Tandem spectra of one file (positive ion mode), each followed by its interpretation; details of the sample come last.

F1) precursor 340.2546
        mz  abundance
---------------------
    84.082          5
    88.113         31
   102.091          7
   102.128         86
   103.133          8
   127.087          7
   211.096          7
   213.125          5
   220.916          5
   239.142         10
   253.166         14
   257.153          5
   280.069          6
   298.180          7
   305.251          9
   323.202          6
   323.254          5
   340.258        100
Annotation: By mass alone: 102.128 C6H16N+, 88.113 C5H14N+. No confident formula. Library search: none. tR 12.5 min.

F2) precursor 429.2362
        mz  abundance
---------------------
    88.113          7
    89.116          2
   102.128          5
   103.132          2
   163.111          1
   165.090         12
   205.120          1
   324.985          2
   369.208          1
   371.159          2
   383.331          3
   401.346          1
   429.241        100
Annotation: By mass alone: 102.128 C6H16N+, 88.113 C5H14N+. No confident formula. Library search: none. tR 13.2 min.

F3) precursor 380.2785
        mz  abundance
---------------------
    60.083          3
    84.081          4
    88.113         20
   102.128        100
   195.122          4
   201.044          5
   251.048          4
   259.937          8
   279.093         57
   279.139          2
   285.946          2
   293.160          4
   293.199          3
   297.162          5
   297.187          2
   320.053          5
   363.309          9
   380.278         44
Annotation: By mass alone: 102.128 C6H16N+, 88.113 C5H14N+. No confident formula. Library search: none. tR 13.7 min.

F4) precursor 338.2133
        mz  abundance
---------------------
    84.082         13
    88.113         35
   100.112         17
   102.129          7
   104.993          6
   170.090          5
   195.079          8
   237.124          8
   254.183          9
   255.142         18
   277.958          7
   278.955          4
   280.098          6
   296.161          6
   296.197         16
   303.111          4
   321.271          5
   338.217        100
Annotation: By mass alone: 102.129 C6H16N+, 100.112 C6H14N+, 88.113 C5H14N+. No confident formula. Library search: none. tR 14.4 min.

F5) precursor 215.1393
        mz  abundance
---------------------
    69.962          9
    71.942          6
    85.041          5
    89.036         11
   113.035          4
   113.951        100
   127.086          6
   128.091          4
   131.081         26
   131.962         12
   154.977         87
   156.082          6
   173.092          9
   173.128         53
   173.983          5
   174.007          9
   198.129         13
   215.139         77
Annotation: Mass differences fit C2H2O to 173.128. Best ion formula, uncertain: C10H19N2O3+. This spectrum alone may not be enough to confirm it. Much of the strong signal is not assigned to this ion. tR 14.6 min.

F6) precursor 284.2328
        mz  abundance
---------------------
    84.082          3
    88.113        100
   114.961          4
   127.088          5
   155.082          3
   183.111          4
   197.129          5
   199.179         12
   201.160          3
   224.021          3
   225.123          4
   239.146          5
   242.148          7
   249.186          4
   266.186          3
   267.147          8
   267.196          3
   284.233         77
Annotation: By mass alone: 88.113 C5H14N+. Candidate ion formulas, none certain: C15H30N3O2+ (score 0.10, explains 36%). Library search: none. tR 15.0 min.

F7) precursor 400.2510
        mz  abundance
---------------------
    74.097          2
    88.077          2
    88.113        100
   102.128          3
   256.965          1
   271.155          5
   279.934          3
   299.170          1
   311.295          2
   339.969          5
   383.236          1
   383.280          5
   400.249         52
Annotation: By mass alone: 88.113 C5H14N+. Candidate ion formulas, none certain: C21H38NO4S+ (score 0.28, explains 52%). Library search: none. tR 15.8 min.

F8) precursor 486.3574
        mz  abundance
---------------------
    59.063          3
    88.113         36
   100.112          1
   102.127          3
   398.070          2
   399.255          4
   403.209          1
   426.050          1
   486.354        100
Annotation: Best ion formula, uncertain: C28H49NNaO4+. This ion alone may not settle the call. tR 16.5 min.

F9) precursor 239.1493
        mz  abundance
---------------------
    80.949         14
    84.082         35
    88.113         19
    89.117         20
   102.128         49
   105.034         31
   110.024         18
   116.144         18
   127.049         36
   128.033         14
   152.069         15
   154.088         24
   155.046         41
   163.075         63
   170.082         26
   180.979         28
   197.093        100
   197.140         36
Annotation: By mass alone: 116.144 C7H18N+, 110.024 C5H4NO2+, 102.128 C6H16N+. No confident formula. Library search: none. tR 16.5 min.

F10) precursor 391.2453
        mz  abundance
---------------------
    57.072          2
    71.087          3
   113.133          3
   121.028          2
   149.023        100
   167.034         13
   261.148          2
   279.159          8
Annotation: Candidate ion formulas, none certain: C21H36NaO5+ (score 0.10, explains 80%). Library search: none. tR 16.7 min.

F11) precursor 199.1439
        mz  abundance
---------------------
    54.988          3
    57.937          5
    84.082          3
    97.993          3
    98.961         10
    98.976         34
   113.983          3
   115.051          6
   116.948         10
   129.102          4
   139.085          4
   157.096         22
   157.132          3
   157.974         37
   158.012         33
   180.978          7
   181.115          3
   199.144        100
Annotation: Mass differences fit C3H6 to 157.096. Best ion formula, uncertain: C10H19N2O2+. This spectrum alone may not be enough to confirm it. tR 16.7 min.

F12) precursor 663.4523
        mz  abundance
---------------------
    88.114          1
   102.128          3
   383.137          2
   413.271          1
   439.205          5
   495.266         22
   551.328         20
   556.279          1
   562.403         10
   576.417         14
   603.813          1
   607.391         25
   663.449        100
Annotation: Mass differences fit C4H8 to 607.391. By mass alone: 102.128 C6H16N+. No confident formula. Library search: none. tR 16.8 min.

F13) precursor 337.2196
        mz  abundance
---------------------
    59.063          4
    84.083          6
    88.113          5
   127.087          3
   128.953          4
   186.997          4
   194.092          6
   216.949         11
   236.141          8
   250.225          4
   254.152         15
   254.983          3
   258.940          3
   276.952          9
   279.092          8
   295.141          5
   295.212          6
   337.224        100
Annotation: By mass alone: 88.113 C5H14N+. No confident formula. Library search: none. tR 16.9 min.

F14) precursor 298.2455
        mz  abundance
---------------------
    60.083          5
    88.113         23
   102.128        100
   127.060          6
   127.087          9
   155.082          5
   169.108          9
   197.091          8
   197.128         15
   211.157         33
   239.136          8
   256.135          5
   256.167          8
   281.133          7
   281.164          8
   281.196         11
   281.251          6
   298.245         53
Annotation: By mass alone: 102.128 C6H16N+. No confident formula. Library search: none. tR 17.0 min.

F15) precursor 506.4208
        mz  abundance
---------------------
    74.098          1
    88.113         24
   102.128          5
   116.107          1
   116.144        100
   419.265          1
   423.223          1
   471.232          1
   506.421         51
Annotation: Candidate ion formulas, none certain: C31H56NO4+ (score 0.88, explains 81%). The first would be C31H55NO4 as [M+H]+. If C31H56NO4+: fragments: 116.144 C7H18N+, 88.113 C5H14N+. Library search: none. tR 17.4 min.

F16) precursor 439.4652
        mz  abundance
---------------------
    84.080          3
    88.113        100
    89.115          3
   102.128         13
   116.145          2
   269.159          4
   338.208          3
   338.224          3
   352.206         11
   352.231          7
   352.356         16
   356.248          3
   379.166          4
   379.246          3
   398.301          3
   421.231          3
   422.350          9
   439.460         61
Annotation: By mass alone: 102.128 C6H16N+, 88.113 C5H14N+. No confident formula. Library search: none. tR 17.7 min.

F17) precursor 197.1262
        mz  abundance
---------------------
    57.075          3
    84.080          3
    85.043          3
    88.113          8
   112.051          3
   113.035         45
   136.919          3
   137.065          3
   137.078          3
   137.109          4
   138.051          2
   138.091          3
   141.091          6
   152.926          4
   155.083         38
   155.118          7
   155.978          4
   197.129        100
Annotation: Main product ions: 155.118 C8H15N2O+, 141.091 C8H13O2+, 113.035 C4H5N2O2+, 88.113 C5H14N+. Likely formula C10H16N2O2 ([M+H]+, ion C10H17N2O2+). tR 17.8 min.

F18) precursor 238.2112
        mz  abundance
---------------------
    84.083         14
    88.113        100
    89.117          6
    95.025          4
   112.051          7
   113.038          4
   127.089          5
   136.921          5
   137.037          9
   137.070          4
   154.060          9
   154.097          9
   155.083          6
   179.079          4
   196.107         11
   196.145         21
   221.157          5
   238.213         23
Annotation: No confident formula. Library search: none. tR 17.9 min.

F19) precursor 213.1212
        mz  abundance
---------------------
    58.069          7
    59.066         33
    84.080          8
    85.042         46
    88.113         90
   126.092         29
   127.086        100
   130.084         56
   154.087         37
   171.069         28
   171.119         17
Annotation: By mass alone: 84.080 C5H10N+. No confident formula. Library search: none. tR 18.0 min.

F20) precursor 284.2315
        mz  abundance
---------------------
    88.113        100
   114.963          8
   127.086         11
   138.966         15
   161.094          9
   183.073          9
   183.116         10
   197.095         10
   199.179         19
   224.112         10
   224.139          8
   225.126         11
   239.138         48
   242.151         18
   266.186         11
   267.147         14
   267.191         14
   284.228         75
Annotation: By mass alone: 88.113 C5H14N+. No confident formula. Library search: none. tR 18.4 min.

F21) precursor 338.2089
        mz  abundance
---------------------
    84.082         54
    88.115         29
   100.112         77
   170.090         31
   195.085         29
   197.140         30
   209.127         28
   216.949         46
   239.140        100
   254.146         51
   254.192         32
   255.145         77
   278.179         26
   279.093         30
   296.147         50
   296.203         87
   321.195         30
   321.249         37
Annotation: By mass alone: 100.112 C6H14N+, 84.082 C5H10N+. No confident formula. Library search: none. tR 18.5 min.

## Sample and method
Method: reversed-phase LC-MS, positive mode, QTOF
Run type: pooled QC
Study: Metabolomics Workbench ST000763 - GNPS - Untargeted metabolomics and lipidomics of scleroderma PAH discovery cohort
